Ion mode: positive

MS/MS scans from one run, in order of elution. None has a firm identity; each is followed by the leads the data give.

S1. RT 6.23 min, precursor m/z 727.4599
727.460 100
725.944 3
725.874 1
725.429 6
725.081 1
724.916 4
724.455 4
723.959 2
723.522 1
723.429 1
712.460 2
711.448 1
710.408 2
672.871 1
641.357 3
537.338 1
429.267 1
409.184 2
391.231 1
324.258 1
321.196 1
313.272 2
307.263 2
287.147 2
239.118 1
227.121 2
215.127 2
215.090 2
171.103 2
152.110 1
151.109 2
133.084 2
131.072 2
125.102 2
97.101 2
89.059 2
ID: Tentative composition C39H67O12+. This scan alone may not settle the call.

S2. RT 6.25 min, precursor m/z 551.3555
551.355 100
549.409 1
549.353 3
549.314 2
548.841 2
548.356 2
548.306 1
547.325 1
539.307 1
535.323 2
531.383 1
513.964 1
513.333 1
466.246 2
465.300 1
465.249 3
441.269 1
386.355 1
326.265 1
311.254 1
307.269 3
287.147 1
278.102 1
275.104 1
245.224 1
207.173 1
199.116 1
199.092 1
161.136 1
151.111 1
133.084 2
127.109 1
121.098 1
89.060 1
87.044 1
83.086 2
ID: Tentative composition C29H52NaO8+. This ion alone may not settle the call.

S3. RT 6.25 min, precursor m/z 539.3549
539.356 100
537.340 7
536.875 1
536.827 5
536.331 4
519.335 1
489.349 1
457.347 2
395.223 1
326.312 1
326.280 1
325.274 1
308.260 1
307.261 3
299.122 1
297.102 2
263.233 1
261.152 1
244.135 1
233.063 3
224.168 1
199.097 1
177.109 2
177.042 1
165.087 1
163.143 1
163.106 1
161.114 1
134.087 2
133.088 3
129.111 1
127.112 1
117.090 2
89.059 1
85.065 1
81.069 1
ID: By mass alone: 163.143 C7H19N2O2+, 89.059 C4H9O2+, 85.065 C5H9O+.

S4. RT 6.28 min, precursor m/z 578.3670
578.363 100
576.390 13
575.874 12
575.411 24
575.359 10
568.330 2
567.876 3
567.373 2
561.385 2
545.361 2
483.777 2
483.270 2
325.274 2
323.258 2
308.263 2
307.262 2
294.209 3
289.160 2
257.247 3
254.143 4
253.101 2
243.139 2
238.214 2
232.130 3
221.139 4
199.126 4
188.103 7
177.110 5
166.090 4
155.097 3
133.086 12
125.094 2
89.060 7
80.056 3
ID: By mass alone: 133.086 C6H13O3+, 89.060 C4H9O2+.

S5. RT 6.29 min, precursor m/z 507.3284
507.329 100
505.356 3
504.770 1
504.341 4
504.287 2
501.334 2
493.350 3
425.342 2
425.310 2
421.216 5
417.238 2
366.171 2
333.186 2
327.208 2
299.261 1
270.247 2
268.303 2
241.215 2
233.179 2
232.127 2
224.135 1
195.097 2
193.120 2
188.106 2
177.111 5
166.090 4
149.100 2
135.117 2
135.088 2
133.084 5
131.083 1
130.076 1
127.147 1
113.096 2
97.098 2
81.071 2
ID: The ion is C27H48NaO7+. This ion alone may not settle the call.

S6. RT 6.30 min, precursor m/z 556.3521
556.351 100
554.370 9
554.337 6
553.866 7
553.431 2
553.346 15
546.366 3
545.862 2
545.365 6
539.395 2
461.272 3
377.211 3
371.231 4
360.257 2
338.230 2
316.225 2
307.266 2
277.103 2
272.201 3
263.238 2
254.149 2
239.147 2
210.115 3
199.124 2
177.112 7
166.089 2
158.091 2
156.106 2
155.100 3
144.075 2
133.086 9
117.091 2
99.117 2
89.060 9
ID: By mass alone: 133.086 C6H13O3+, 117.091 C6H13O2+, 99.117 C7H15+.

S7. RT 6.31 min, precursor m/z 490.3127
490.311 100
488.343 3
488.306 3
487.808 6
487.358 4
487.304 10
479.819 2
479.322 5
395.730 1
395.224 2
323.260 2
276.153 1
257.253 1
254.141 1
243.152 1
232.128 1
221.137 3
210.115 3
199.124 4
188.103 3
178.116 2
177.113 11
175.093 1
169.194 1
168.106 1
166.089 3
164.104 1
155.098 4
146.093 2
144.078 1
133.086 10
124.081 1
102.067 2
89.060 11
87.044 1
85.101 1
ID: By mass alone: 133.086 C6H13O3+, 89.060 C4H9O2+, 85.101 C6H13+.

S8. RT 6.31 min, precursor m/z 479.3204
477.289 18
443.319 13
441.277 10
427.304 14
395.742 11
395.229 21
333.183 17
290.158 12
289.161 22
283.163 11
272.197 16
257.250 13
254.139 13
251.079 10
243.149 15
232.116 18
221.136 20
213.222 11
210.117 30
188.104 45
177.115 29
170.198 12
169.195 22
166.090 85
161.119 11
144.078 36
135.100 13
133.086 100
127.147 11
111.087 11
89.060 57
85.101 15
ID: By mass alone: 169.195 C12H25+, 133.086 C6H13O3+, 89.060 C4H9O2+.

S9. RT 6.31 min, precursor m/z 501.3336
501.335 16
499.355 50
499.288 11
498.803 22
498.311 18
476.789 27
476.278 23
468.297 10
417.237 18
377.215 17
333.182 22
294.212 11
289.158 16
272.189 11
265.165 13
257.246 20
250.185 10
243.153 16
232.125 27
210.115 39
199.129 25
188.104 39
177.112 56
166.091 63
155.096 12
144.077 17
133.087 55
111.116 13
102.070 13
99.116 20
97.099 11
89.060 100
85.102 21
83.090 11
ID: By mass alone: 144.077 C5H10N3O2+, 99.116 C7H15+, 85.102 C6H13+.

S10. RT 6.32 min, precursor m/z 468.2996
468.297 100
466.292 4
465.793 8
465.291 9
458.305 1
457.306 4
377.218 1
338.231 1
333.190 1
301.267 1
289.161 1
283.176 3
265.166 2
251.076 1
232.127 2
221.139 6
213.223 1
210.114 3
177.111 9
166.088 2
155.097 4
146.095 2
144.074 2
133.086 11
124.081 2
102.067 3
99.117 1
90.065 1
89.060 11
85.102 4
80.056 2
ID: By mass alone: 133.086 C6H13O3+, 89.060 C4H9O2+, 85.102 C6H13+.

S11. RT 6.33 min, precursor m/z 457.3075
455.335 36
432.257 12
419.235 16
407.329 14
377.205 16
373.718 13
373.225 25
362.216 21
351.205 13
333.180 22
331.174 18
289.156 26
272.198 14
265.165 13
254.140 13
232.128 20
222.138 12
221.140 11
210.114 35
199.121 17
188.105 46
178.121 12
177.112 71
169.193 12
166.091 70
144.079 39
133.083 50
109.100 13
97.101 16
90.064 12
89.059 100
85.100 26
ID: By mass alone: 109.100 C8H13+, 97.101 C7H13+, 89.059 C4H9O2+.

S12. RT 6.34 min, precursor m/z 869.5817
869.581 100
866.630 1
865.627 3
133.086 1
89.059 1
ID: Tentative composition C42H86NaO16+. This ion alone may not settle the call.

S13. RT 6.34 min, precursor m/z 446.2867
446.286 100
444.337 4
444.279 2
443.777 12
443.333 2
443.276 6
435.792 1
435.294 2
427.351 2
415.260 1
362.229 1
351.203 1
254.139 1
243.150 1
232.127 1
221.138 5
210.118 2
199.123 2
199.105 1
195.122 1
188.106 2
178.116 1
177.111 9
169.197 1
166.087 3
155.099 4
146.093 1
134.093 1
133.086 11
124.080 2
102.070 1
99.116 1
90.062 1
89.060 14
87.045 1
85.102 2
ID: By mass alone: 133.086 C6H13O3+, 89.060 C4H9O2+, 85.102 C6H13+.

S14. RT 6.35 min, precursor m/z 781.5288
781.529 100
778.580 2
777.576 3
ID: Tentative composition C38H78NaO14+. This ion alone may not settle the call.

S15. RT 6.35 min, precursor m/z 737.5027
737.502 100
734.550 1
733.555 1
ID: Tentative composition C36H74NaO13+. This scan alone may not settle the call.

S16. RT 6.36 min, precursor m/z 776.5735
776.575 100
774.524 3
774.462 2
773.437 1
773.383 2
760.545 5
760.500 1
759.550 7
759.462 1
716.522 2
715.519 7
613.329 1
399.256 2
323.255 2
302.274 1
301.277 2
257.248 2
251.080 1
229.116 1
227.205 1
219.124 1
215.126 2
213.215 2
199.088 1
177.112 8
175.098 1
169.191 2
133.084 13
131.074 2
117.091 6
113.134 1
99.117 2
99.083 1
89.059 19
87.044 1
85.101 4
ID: C38H82NO14+; most likely C38H78O14 as [M+NH4]+. No structure assigned. This scan alone may not settle the call.
Possible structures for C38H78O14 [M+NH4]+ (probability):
- CCCCCCCCCCCCOCCOCCOCCOCCOCCOCCOCCOCCOCCOCCOCCOCCOCCO 0.23
- not listed 0.77
